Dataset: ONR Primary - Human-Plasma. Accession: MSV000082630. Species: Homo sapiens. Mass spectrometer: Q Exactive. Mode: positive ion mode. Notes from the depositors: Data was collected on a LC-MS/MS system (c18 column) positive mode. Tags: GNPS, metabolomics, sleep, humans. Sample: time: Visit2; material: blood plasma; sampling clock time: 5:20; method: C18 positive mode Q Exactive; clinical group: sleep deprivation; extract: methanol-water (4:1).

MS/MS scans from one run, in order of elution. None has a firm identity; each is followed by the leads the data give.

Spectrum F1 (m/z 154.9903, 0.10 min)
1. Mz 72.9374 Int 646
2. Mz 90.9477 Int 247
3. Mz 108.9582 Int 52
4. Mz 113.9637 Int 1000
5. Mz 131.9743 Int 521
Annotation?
Reads as inorganic or metal-containing ion. Estimated probability 0.80.

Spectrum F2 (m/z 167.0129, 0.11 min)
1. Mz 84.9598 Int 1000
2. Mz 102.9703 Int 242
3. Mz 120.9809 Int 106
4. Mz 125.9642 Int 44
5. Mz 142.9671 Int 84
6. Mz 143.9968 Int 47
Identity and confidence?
Reads as inorganic or metal-containing ion. Estimated probability 0.80.

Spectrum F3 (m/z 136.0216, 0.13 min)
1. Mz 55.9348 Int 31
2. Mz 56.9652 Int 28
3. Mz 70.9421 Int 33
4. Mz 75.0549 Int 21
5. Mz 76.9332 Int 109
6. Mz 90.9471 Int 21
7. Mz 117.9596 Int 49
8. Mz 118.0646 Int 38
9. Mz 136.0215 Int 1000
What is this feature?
Reads as inorganic or metal-containing ion. Estimated probability 0.80.
